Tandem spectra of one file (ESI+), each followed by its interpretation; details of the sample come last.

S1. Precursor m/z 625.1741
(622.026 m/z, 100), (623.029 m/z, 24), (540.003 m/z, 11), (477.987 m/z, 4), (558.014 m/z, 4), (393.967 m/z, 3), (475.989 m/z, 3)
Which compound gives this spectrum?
Composition C28H33O16+; not identified further. Much of the strong signal is not assigned to this ion. RT = 241 s

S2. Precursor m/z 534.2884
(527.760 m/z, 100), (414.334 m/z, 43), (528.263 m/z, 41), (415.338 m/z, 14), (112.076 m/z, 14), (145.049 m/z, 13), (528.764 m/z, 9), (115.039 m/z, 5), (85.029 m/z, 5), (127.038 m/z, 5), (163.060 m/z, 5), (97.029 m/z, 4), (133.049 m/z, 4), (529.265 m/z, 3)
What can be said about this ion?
Ion formula probably C25H44NO11+. Much of the strong signal is not assigned to this ion. RT = 242 s

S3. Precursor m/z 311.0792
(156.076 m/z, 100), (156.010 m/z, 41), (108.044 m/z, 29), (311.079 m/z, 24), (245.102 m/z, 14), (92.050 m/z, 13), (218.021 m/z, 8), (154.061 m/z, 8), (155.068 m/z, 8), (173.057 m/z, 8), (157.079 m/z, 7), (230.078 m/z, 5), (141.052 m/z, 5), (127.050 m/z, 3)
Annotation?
[M+H]+ of C12H14N4O4S, probably Sulfadimethoxine, COc1cc(NS(=O)(=O)c2ccc(N)cc2)nc(OC)n1. RT = 261 s.
Possible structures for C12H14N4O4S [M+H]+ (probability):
- 0.79 Sulfadimethoxine, COc1cc(NS(=O)(=O)c2ccc(N)cc2)nc(OC)n1
- 0.09 sulphamoprine, COc1cc(OC)nc(NS(=O)(=O)c2ccc(N)cc2)n1
- 0.05 Sulfadoxine, COc1ncnc(NS(=O)(=O)c2ccc(N)cc2)c1OC
- 0.07 none of these

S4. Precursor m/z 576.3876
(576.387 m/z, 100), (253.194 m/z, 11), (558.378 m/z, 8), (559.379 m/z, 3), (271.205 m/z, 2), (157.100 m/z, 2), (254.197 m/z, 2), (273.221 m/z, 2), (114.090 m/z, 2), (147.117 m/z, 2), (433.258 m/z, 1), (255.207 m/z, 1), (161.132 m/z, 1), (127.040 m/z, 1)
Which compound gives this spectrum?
Tentatively 3beta-{O-glucopyranosyloxy}-22alphaN-spirosol-5-ene, CC1CCC2(NC1)OC1CC3C4CC=C5CC(OC6OC(CO)C(O)C(O)C6O)CCC5(C)C4CCC3(C)C1C2C or a related isomer (C33H53NO7, [M+H]+). RT = 268 s.
Possible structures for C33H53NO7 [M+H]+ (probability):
- 0.55 3beta-{O-glucopyranosyloxy}-22alphaN-spirosol-5-ene, CC1CCC2(NC1)OC1CC3C4CC=C5CC(OC6OC(CO)C(O)C(O)C6O)CCC5(C)C4CCC3(C)C1C2C
- 0.45 none of these

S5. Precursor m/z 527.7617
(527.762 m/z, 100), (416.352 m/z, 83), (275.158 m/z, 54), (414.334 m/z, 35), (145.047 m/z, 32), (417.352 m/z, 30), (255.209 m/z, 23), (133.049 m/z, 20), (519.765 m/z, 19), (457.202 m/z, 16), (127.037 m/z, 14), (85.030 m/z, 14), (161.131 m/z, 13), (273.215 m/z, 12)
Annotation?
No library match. No formula scored well. RT = 270 s

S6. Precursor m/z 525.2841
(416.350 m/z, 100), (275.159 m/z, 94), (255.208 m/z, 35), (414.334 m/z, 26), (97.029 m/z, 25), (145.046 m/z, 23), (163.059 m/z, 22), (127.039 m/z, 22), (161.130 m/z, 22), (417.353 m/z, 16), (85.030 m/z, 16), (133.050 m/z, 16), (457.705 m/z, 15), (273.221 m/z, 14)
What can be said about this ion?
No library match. No formula scored well. Fragments with one fitting formula: 97.029 C5H5O2+. RT = 271 s

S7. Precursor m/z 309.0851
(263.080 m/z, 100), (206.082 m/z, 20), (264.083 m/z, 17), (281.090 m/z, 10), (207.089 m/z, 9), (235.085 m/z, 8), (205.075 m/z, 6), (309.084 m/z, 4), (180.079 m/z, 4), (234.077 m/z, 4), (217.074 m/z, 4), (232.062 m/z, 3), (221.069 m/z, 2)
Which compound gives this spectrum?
[M+H]+ of C17H12N2O4, probably Flazin, O=C(O)c1cc2c([nH]c3ccccc32)c(-c2ccc(CO)o2)n1. RT = 275 s.
Possible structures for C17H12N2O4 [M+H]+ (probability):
- 0.81 Flazin, O=C(O)c1cc2c([nH]c3ccccc32)c(-c2ccc(CO)o2)n1
- 0.19 none of these

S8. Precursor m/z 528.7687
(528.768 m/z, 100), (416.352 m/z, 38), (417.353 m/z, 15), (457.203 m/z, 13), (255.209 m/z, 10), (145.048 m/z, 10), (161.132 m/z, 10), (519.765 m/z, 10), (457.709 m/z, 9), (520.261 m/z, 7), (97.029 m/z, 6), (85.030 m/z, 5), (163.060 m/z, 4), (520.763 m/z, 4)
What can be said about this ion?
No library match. No formula scored well. Fragments with one fitting formula: 97.029 C5H5O2+. RT = 275 s

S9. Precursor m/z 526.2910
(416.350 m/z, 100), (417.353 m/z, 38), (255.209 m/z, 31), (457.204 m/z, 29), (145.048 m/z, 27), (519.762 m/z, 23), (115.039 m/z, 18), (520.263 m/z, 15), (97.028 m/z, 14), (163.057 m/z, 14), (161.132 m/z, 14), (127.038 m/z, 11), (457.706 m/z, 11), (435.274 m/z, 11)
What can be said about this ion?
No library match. No formula scored well. Fragments with one fitting formula: 161.132 C12H17+, 115.039 C5H7O3+. RT = 275 s

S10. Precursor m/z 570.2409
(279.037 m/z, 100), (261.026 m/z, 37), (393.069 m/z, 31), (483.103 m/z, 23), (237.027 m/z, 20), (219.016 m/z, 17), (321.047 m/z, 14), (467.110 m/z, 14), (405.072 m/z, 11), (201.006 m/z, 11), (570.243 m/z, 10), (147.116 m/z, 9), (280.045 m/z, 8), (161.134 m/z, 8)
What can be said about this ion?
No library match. No formula scored well. RT = 286 s

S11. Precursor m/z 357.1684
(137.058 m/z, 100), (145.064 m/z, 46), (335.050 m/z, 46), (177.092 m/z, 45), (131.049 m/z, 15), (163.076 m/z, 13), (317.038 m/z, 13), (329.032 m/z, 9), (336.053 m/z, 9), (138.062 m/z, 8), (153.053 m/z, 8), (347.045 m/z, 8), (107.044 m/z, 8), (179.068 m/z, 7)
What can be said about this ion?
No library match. No formula scored well. RT = 290 s

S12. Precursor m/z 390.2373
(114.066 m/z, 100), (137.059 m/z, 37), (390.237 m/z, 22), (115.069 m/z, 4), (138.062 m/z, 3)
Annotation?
Ion formula probably C21H32N3O4+. Another ion of the same compound would help confirm this. RT = 294 s

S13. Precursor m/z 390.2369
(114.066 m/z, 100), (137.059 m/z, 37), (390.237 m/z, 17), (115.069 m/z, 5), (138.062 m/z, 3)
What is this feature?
Ion formula probably C21H32N3O4+. Another ion of the same compound would help confirm this. RT = 296 s

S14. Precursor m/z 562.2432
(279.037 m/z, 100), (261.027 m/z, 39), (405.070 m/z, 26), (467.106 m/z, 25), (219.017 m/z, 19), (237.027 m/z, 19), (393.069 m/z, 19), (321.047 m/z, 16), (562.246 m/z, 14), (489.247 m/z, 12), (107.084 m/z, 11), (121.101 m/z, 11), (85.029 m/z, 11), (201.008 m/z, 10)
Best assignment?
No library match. No formula scored well. Fragments with one fitting formula: 121.101 C9H13+, 85.029 C4H5O2+. RT = 298 s

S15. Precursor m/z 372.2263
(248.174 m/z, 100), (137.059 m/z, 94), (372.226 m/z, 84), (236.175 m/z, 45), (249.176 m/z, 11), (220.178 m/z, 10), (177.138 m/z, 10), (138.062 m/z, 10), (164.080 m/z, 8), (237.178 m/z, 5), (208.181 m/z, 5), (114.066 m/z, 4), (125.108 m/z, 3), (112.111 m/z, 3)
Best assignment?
Likely formula C21H29N3O3 ([M+H]+, ion C21H30N3O3+). RT = 298 s

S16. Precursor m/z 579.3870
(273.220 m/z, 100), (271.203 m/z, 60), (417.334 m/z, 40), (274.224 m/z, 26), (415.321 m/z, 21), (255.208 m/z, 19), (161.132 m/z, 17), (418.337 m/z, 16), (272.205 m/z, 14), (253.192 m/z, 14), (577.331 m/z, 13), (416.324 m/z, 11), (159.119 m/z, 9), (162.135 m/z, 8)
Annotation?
Likely formula C33H54O8 ([M+H]+, ion C33H55O8+). RT = 303 s.
Possible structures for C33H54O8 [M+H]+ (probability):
- 0.04 CC1CCC2(OC1)OC1CC3C4CC(OC5OC(C)C(O)C(O)C5O)C5CC(O)CCC5(C)C4CCC3(C)C1C2C
- 0.03 Brisbagenin fucoside, CC1CCC2(OC1)OC1CC3C4CCC5CC(O)CC(OC6OC(C)C(O)C(O)C6O)C5(C)C4CCC3(C)C1C2C
- 0.03 CC1=C(CCC(C)COC(OC=CO)C(O)C(O)CO)OC2CC3C4CCC5CC(O)CCC5(C)C4CCC3(C)C12
- 0.90 none of these

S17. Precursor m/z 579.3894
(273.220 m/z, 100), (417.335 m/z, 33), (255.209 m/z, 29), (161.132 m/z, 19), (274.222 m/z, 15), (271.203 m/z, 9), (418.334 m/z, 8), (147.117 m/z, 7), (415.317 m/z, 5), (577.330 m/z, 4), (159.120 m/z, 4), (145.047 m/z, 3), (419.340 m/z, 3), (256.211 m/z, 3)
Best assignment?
[M+H]+ of C33H54O8; probably Timosaponin a1, CC1CCC2(OC1)OC1CC3C4CCC5CC(OC6OC(CO)C(O)C(O)C6O)CCC5(C)C4CCC3(C)C1C2C or a near isomer. RT = 305 s.
Possible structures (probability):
- 0.20 Timosaponin a1, CC1CCC2(OC1)OC1CC3C4CCC5CC(OC6OC(CO)C(O)C(O)C6O)CCC5(C)C4CCC3(C)C1C2C as [M+H]+
- 0.07 Asparagoside B, CC(CCC1(O)OC2CC3C4CCC5CC(O)CCC5(C)C4CCC3(C)C2C1C)COC1OC(CO)C(O)C(O)C1O as [M+H-H2O]+
- 0.73 none of these

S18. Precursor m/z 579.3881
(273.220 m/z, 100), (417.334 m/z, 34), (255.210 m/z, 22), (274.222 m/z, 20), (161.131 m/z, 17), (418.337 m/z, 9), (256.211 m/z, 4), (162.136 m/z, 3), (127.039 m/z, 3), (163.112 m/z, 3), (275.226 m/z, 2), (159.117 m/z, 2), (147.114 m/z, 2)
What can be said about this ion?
[M+H]+ of C33H54O8; probably Timosaponin a1, CC1CCC2(OC1)OC1CC3C4CCC5CC(OC6OC(CO)C(O)C(O)C6O)CCC5(C)C4CCC3(C)C1C2C or a near isomer. RT = 308 s.
Possible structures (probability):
- 0.20 Timosaponin a1, CC1CCC2(OC1)OC1CC3C4CCC5CC(OC6OC(CO)C(O)C(O)C6O)CCC5(C)C4CCC3(C)C1C2C as [M+H]+
- 0.07 Asparagoside B, CC(CCC1(O)OC2CC3C4CCC5CC(O)CCC5(C)C4CCC3(C)C2C1C)COC1OC(CO)C(O)C(O)C1O as [M+H-H2O]+
- 0.73 none of these

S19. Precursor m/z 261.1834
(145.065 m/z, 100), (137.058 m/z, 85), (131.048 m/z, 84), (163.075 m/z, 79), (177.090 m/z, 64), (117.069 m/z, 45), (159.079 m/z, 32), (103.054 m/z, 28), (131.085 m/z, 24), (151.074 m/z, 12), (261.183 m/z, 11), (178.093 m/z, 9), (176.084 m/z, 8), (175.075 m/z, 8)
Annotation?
[M+H-H2O]+ of C17H26O3; best candidate, uncertain: Paradol, CCCCCCCC(=O)CCc1ccc(O)c(OC)c1. RT = 329 s.
Possible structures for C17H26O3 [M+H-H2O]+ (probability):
- 0.67 Paradol, CCCCCCCC(=O)CCc1ccc(O)c(OC)c1
- 0.33 none of these

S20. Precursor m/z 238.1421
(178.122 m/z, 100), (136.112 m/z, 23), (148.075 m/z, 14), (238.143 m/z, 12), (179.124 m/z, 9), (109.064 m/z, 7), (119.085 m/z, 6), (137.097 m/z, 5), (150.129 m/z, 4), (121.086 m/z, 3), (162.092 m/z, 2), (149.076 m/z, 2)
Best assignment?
Likely formula C13H19NO3 ([M+H]+, ion C13H20NO3+). RT = 329 s

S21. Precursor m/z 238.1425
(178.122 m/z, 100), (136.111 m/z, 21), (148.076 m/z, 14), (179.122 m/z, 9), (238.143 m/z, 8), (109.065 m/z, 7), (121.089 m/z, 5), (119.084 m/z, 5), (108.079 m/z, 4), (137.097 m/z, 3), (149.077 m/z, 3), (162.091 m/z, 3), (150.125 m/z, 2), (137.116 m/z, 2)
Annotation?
Likely formula C13H19NO3 ([M+H]+, ion C13H20NO3+). RT = 331 s

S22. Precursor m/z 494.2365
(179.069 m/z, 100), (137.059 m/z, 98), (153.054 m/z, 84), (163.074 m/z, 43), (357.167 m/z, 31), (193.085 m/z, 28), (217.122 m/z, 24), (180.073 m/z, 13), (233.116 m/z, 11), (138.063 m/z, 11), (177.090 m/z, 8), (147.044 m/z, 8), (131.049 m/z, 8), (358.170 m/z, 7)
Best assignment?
Tentatively COc1cc(CCC(CC(CCc2cc(O)c(O)c(OC)c2)OC(C)=O)OC(C)=O)ccc1O or a related isomer (C25H32O9, [M+NH4]+). RT = 332 s.
Possible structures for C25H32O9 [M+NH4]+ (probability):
- 0.39 COc1cc(CCC(CC(CCc2cc(O)c(O)c(OC)c2)OC(C)=O)OC(C)=O)ccc1O
- 0.61 none of these

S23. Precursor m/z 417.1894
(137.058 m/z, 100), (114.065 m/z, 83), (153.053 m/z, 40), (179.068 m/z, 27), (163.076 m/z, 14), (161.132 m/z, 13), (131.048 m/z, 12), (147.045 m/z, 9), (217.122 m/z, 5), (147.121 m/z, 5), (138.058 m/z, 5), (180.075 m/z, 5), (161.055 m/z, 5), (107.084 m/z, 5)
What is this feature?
Ion formula probably C23H29O7+. RT = 334 s.
Possible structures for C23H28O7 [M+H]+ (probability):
- 0.11 COc1cc(CCC(=O)CC(O)CC(=O)CCc2ccc(O)c(OC)c2)ccc1O
- 0.89 none of these

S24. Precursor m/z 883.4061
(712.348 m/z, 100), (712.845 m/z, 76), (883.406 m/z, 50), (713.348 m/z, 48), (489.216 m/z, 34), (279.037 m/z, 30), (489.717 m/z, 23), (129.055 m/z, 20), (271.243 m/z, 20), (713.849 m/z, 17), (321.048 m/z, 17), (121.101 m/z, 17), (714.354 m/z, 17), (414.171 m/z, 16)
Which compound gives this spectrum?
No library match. No formula scored well. Fragments with one fitting formula: 121.101 C9H13+. RT = 334 s

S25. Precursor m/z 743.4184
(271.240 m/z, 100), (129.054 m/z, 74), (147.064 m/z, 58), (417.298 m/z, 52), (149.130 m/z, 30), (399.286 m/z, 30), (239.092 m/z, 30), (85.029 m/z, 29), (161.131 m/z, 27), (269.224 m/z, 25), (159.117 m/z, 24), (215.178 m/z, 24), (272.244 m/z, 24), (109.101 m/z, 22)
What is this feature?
Likely formula C38H62O14 ([M+H]+, ion C38H63O14+). RT = 341 s

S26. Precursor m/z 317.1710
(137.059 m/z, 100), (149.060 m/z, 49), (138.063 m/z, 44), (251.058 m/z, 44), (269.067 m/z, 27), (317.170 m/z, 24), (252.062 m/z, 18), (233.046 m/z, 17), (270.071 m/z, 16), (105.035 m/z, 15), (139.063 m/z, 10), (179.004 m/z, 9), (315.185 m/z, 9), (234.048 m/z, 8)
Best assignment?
Likely formula C17H26O4 ([M+Na]+, ion C17H26NaO4+). Much of the strong signal is not assigned to this ion. RT = 346 s

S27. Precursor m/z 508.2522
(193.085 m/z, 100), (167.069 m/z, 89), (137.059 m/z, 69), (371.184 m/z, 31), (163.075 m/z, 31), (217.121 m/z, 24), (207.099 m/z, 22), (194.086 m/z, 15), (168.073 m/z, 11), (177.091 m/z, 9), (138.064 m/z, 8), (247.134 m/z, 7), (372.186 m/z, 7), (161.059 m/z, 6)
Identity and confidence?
[M+NH4]+ of C26H34O9; best candidate, uncertain: COc1cc(CCC(CC(CCc2cc(OC)c(O)c(OC)c2)OC(C)=O)OC(C)=O)ccc1O. RT = 353 s.
Possible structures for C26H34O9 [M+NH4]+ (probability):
- 0.55 COc1cc(CCC(CC(CCc2cc(OC)c(O)c(OC)c2)OC(C)=O)OC(C)=O)ccc1O
- 0.45 none of these

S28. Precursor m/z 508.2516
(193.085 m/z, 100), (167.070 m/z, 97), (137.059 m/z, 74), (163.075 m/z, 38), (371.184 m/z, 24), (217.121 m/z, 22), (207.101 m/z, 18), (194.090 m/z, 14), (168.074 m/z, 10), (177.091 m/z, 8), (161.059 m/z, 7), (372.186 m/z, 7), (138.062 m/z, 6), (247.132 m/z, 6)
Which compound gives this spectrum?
[M+NH4]+ of C26H34O9; best candidate, uncertain: COc1cc(CCC(CC(CCc2cc(OC)c(O)c(OC)c2)OC(C)=O)OC(C)=O)ccc1O. Likely class: Diarylheptanoids. RT = 353 s.
Possible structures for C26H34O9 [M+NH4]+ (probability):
- 0.55 COc1cc(CCC(CC(CCc2cc(OC)c(O)c(OC)c2)OC(C)=O)OC(C)=O)ccc1O
- 0.45 none of these

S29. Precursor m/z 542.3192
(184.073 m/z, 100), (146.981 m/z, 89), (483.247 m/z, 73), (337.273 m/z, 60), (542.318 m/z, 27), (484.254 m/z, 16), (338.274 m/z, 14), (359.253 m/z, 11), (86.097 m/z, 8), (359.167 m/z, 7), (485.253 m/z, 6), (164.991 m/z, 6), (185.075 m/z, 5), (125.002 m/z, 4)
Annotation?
Ion formula probably C26H50NNaO7P+. RT = 403 s

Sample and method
Source given for the study: food metagenome
MS platform: maXis
Sample metadata: method: C18 RP-UHPLC, positive polarity, Bruker maXis Impact; extract: ethanol; material: chicken from butter chicken dish, Indian
Project: GFOP - Food - Plate5 meat
Accession: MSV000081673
